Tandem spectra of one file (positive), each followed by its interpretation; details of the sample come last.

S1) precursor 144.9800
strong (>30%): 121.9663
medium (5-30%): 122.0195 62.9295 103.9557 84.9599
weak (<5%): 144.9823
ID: Likely inorganic or metal-containing ion. Eluted at 5.5 min.

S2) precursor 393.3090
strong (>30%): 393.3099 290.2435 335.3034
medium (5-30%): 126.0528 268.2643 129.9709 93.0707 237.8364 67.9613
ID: Best ion formula, uncertain: C21H42N2NaO3+. Likely class: Carboxylic acids and derivatives. Eluted at 5.5 min.
Annotated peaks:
  93.0707 C7H9+
  126.0528 C4H9NNaO2+
  268.2643 C17H34NO+
  335.3034 C19H40N2NaO+ (loss of C2H2O2)
  393.3099 C21H42N2NaO3+ precursor

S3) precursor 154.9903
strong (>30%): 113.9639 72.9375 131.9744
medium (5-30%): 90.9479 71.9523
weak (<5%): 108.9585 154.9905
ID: Likely inorganic or metal-containing ion. Eluted at 5.5 min.

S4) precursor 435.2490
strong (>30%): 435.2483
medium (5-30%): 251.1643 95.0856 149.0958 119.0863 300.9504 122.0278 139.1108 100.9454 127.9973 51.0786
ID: Best ion formula, uncertain: C23H35N2O6+. Eluted at 5.6 min.
Annotated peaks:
  95.0856 C7H11+
  119.0863 C9H11+
  127.9973 C4H2NO4+
  149.0958 C10H13O+
  251.1643 C15H23O3+
  435.2483 C23H35N2O6+ precursor
Chance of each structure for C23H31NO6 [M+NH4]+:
  COc1cccc(NC(=O)OC2CCC3(C)C4CC(=O)OC4CCC3C2(C)CO)c1 0.17
  COc1ccc(NC(=O)OC2CCC3(C)C4CC(=O)OC4CCC3C2(C)CO)cc1 0.06
  other 0.77

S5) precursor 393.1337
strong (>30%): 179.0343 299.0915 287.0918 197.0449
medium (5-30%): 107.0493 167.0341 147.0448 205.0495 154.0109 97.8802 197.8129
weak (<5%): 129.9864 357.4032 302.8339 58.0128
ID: [M+H]+ of C23H20O6; a weak lead is methylphelligrin A, COc1cc2c(c(O)c1Cc1ccccc1O)C(=O)CC(c1ccc(O)cc1)O2 or something close to it. Likely class: Diarylheptanoids. Eluted at 5.6 min.
Annotated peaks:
  107.0493 C7H7O+
  147.0448 C9H7O2+
  167.0341 C8H7O4+
  179.0343 C9H7O4+
  197.0449 C9H9O5+
  205.0495 C11H9O4+
  287.0918 C16H15O5+
  299.0915 C17H15O5+ (loss of C6H6O)
Chance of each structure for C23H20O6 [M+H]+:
  COc1cc(O)c(Cc2ccccc2O)c(O)c1C(=O)C=Cc1ccc(O)cc1 0.17
  methylphelligrin A, COc1cc2c(c(O)c1Cc1ccccc1O)C(=O)CC(c1ccc(O)cc1)O2 0.14
  Methylphelligrin B, COc1cc(O)c2c(c1Cc1ccccc1O)OC(c1ccc(O)cc1)CC2=O 0.11
  COc1cc(O)c(Cc2ccccc2O)c2c1C(=O)CC(c1ccc(O)cc1)O2 (in silico) 0.10
  other 0.48

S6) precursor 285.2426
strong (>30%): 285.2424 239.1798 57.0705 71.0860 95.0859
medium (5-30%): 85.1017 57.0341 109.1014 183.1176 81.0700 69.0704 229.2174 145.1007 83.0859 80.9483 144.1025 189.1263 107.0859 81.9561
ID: The ion is C17H33O3+. Likely class: Glycerolipids. Eluted at 5.6 min.
Annotated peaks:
  57.0341 C3H5O+
  57.0705 C4H9+
  69.0704 C5H9+
  71.0860 C5H11+
  81.0700 C6H9+
  83.0859 C6H11+
  85.1017 C6H13+
  95.0859 C7H11+
  107.0859 C8H11+
  109.1014 C8H13+
  145.1007 C11H13+
  229.2174 C14H29O2+ (loss of C3H4O)
  285.2424 C17H33O3+ precursor

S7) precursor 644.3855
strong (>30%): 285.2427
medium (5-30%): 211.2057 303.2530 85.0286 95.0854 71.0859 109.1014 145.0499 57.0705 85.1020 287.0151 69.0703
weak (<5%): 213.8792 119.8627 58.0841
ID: Best ion formula, uncertain: C29H58NO14+. Eluted at 5.6 min.
Annotated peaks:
  57.0705 C4H9+
  69.0703 C5H9+
  71.0859 C5H11+
  85.0286 C4H5O2+
  85.1020 C6H13+
  95.0854 C7H11+
  109.1014 C8H13+
  145.0499 C6H9O4+
  211.2057 C14H27O+
  285.2427 C17H33O3+
  303.2530 C17H35O4+

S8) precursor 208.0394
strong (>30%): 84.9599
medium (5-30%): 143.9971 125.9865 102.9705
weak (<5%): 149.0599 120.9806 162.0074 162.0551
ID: Likely calcium adduct ion: CaC7H10N3O2+. Eluted at 5.6 min.

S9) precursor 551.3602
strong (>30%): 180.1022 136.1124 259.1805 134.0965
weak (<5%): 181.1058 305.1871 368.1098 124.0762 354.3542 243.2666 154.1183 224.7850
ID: Fragments with one fitting formula: 136.1124 C9H14N+, 134.0965 C9H12N+. No formula scored well. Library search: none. Eluted at 5.7 min.

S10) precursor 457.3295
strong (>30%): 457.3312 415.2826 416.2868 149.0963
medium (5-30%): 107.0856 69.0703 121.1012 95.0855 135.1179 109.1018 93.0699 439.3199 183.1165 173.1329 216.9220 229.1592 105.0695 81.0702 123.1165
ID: Best ion formula, uncertain: C27H46NaO4+. Eluted at 5.7 min.
Annotated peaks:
  69.0703 C5H9+
  81.0702 C6H9+
  93.0699 C7H9+
  95.0855 C7H11+
  105.0695 C8H9+
  107.0856 C8H11+
  109.1018 C8H13+
  121.1012 C9H13+
  123.1165 C9H15+
  135.1179 C10H15+
  149.0963 C10H13O+
  173.1329 C13H17+
  183.1165 C14H15+
  229.1592 C16H21O+
  415.2826 C24H40NaO4+ (loss of C3H6)
  439.3199 C27H44NaO3+ (loss of H2O)
  457.3312 C27H46NaO4+ precursor
Chance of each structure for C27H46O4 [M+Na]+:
  CC(C)OC1CC2CC(O)CCC2(C)C2CCC3(C)C(C(C)CCC(=O)O)CCC3C12 0.04
  CC(C)OC(=O)CCC(C)C1CCC2C3C(O)CC4CC(O)CCC4(C)C3CCC12C 0.03
  CC(C)OC(=O)CCC(C)C1CCC2C3CCC4CC(O)CCC4(C)C3CC(O)C12C (in silico) 0.03
  other 0.90

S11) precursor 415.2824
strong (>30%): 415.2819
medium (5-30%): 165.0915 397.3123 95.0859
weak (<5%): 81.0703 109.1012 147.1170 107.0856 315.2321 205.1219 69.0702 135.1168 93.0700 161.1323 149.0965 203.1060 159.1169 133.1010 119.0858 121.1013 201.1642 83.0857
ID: C24H40NaO4+; most likely C24H40O4 as [M+Na]+. No structure assigned. Eluted at 5.7 min.
Annotated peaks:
  69.0702 C5H9+
  81.0703 C6H9+
  83.0857 C6H11+
  93.0700 C7H9+
  95.0859 C7H11+
  107.0856 C8H11+
  109.1012 C8H13+
  119.0858 C9H11+
  121.1013 C9H13+
  133.1010 C10H13+
  135.1168 C10H15+
  147.1170 C11H15+
  149.0965 C10H13O+
  159.1169 C12H15+
  161.1323 C12H17+
  165.0915 C10H13O2+
  201.1642 C15H21+
  203.1060 C13H15O2+
  205.1219 C13H17O2+
  315.2321 C21H31O2+
  415.2819 C24H40NaO4+ precursor
Chance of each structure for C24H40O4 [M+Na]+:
  Isodeoxycholic acid, CC(CCC(=O)O)C1CCC2C3C(O)CC4CCCCC4(C)C3CC(O)C12C 0.07
  CC(CCC(=O)O)C1CCC2C3CCC4CC(O)CCC4(C)C3C(O)CC12C 0.06
  CC(CCC(=O)O)C1CCC2C3CCC4(O)CC(O)CCC4(C)C3CCC12C 0.06
  CC(CCC(=O)O)C1CC(O)C2C3CCC4CC(O)CCC4(C)C3CCC12C 0.04
  1beta,3alpha-Dihydroxy-5beta-cholan-24-oic Acid, CC(CCC(=O)O)C1CCC2C3CCC4CC(O)CC(O)C4(C)C3CCC12C 0.04
  other 0.73

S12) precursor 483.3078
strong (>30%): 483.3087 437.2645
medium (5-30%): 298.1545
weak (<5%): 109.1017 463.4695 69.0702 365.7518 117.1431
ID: Fragments with one fitting formula: 109.1017 C8H13+, 69.0702 C5H9+. No formula scored well. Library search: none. Eluted at 5.7 min.

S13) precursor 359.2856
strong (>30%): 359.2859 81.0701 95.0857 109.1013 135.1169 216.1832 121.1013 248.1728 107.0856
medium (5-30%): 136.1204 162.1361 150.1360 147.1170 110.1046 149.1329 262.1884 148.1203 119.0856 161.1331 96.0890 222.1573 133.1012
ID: Fragments with one fitting formula: 149.1329 C11H17+, 147.1170 C11H15+, 135.1169 C10H15+, 133.1012 C10H13+, 121.1013 C9H13+, 119.0856 C9H11+, 109.1013 C8H13+, 107.0856 C8H11+, 95.0857 C7H11+, 81.0701 C6H9+. No formula scored well. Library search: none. Eluted at 5.8 min.

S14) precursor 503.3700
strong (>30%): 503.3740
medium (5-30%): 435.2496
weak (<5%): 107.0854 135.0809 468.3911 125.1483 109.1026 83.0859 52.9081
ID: Fragments with one fitting formula: 135.0809 C9H11O+, 107.0854 C8H11+, 83.0859 C6H11+. No formula scored well. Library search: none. Eluted at 5.8 min.

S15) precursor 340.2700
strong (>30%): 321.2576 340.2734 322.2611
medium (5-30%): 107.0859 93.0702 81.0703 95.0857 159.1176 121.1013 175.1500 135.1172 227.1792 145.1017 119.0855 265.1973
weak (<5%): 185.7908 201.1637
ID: Fragments with one fitting formula: 135.1172 C10H15+, 121.1013 C9H13+, 119.0855 C9H11+, 107.0859 C8H11+, 95.0857 C7H11+, 93.0702 C7H9+, 81.0703 C6H9+. No formula scored well. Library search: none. Eluted at 5.8 min.

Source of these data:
Source: Rattus norvegicus
Acquired on: Q Exactive
Preparation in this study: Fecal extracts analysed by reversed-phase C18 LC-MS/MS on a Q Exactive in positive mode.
Material: feces
Setting: normal light-dark cycle
Treatment: control diet
Data set: ONR Primary - Rat - fecal
Repository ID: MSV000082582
